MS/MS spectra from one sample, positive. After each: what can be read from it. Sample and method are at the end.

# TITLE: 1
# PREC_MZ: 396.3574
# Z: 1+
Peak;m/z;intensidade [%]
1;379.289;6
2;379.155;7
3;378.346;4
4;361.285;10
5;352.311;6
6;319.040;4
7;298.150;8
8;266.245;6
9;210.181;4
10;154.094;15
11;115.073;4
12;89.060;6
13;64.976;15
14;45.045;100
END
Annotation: Small ions: 89.060 C4H9O2+. Ranked ion formulas (unconfirmed): C23H46N3O2+, score 0.34. Eluted at 119.4 min.

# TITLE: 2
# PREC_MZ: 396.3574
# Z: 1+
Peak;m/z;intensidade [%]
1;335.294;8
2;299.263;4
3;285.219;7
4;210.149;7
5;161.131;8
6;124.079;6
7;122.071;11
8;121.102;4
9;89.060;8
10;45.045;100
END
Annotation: Small ions: 89.060 C4H9O2+. Ranked ion formulas (unconfirmed): C23H46N3O2+, score 0.49. Eluted at 112.8 min.

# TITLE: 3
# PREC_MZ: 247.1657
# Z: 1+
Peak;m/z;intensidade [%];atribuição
1;148.085;7;
2;124.086;100;C6H10N3+
3;107.061;19;
4;106.086;8;
5;100.075;9;
6;88.075;6;
END
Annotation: Tentative composition C12H19N6+. Another ion of the same compound would help confirm this. Eluted at 117.4 min.

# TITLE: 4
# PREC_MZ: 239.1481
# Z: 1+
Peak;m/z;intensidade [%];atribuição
1;133.085;15;C6H13O3+
2;91.074;6;C4H11O2+
3;89.060;26;C4H9O2+
4;59.049;4;C3H7O+
5;45.034;100;C2H5O+
END
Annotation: [M+H]+ of C10H22O6; probably pentaethylene glycol, OCCOCCOCCOCCOCCO or a near isomer. Eluted at 119.2 min.
Candidates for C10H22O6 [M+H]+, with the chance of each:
pentaethylene glycol, OCCOCCOCCOCCOCCO: 0.33
none of these: 0.67

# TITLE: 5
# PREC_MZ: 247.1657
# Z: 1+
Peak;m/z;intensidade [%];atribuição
1;148.087;19;C8H10N3+
2;124.087;100;C6H10N3+
3;89.078;5;
END
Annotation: Tentative composition C12H19N6+. Another ion of the same compound would help confirm this. Eluted at 114.5 min.

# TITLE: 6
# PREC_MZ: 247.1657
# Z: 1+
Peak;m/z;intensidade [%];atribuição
1;165.109;4;
2;148.087;21;C8H10N3+
3;124.087;100;C6H10N3+
4;107.059;7;
5;59.061;8;C2H7N2+
6;42.034;18;C2H4N+
END
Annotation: Tentative composition C12H19N6+. Eluted at 115.7 min.

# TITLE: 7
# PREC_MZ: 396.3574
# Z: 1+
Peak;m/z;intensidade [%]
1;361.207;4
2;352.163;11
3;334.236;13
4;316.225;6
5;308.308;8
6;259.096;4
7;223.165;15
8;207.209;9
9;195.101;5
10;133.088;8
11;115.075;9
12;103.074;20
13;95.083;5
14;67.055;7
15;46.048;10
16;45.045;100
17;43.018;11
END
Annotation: Small ions: 67.055 C5H7+, 43.018 C2H3O+. Ranked ion formulas (unconfirmed): C23H46N3O2+, score 0.15. Eluted at 118.6 min.

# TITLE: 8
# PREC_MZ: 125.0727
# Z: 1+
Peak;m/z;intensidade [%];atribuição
1;108.056;18;
2;97.065;9;
3;84.045;94;C4H6NO+
4;83.049;8;C5H7O+
5;80.049;10;C5H6N+
6;68.046;6;
7;66.034;19;C4H4N+
8;58.064;7;
9;56.049;19;C3H6N+
10;55.056;6;
11;55.041;8;
12;53.039;4;C4H5+
13;44.013;5;CH2NO+
14;43.039;12;
15;42.035;100;
16;41.038;7;C3H5+
END
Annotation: The ion is C6H9N2O+. Eluted at 114.9 min.

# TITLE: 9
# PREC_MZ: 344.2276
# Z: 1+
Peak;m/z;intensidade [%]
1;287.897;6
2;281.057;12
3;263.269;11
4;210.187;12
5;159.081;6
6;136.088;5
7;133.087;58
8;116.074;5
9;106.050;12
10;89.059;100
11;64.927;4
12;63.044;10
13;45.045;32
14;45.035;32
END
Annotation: Tentative composition C14H34NO8+. This scan alone may not settle the call. Eluted at 115.5 min.

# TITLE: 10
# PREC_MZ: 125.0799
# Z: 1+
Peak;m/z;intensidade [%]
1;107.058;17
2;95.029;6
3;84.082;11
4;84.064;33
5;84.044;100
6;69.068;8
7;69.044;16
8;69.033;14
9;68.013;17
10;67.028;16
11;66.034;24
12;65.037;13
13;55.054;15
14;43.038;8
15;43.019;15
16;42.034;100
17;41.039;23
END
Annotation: Small ions: 69.044 C3H5N2+, 67.028 C3H3N2+, 42.034 C2H4N+. Eluted at 115.2 min.

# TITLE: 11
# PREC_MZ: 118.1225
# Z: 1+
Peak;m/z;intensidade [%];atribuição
1;118.122;44;C6H16NO+ (precursor)
2;100.112;75;C6H14N+
3;86.096;7;C5H12N+
4;74.097;52;C4H12N+
5;72.081;92;C4H10N+
6;59.073;100;
7;58.064;45;C3H8N+
8;46.065;22;C2H8N+
9;45.034;55;C2H5O+
10;44.050;85;C2H6N+
11;42.033;5;C2H4N+
END
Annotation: [M+H]+ of C6H15NO, probably N,N-Diethylethanolamine, CCN(CC)CCO. Eluted at 112.7 min.
Candidates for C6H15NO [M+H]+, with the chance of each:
N,N-Diethylethanolamine, CCN(CC)CCO: 0.80
none of these: 0.20

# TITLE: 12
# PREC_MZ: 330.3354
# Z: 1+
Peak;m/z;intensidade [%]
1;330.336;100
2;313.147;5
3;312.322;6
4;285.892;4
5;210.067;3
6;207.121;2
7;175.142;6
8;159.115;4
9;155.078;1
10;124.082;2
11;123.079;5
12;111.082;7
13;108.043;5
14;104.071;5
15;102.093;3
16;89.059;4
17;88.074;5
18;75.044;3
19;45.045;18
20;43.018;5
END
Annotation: The ion is C20H44NO2+. This scan alone may not settle the call. Eluted at 118.4 min.

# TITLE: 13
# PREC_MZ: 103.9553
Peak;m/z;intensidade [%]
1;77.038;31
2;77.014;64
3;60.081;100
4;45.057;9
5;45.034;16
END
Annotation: Unknown. Eluted at 114.4 min.

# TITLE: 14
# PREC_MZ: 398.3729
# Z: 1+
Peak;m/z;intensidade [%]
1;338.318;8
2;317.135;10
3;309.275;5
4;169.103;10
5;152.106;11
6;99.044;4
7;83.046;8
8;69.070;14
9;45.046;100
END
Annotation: Small ions: 69.070 C5H9+. Ranked ion formulas (unconfirmed): C23H48N3O2+, score 0.45. Eluted at 116.5 min.

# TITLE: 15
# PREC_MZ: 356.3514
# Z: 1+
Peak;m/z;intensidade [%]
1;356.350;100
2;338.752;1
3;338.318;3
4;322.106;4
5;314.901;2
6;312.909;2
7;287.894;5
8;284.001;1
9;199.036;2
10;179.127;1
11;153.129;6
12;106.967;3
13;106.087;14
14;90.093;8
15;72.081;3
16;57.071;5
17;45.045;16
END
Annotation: Tentative composition C22H46NO2+. Eluted at 114.7 min.

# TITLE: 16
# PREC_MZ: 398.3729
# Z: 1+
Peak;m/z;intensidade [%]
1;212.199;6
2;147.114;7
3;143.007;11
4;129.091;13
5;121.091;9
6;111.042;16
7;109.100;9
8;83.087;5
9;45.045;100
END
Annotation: Small ions: 129.091 C7H13O2+. Ranked ion formulas (unconfirmed): C23H48N3O2+, score 0.28. Eluted at 113.5 min.

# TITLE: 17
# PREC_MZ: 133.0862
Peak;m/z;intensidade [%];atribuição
1;64.926;21;
2;45.034;100;C2H5O+
3;40.742;11;
END
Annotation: Tentative composition C6H13O3+. Eluted at 113.3 min.

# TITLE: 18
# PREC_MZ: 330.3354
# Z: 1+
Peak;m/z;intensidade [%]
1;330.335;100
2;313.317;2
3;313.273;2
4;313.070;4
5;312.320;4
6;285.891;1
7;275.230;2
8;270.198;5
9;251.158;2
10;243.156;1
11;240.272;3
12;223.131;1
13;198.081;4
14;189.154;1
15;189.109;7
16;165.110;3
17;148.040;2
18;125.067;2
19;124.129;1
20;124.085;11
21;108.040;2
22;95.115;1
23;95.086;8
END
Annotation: Tentative composition C20H44NO2+. Eluted at 116.0 min.

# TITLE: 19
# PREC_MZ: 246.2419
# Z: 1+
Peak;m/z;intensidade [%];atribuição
1;246.241;96;C14H32NO2+ (precursor)
2;229.234;15;
3;228.208;17;
4;202.211;8;
5;124.087;100;
6;102.091;25;C5H12NO+
7;88.074;6;
8;83.062;15;
9;71.085;23;C5H11+
10;70.065;16;C4H8N+
11;57.069;23;C4H9+
12;55.054;12;C4H7+
13;43.055;25;C3H7+
END
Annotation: Tentative composition C14H32NO2+. Eluted at 116.9 min.
Candidates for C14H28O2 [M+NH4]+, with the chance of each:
Myristic acid, CCCCCCCCCCCCCC(=O)O: 0.29
none of these: 0.71

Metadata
Organism: Homo sapiens
Mass spectrometer: 6545 Q-TOF LC/MS
Dose: 2 uL injection
Title: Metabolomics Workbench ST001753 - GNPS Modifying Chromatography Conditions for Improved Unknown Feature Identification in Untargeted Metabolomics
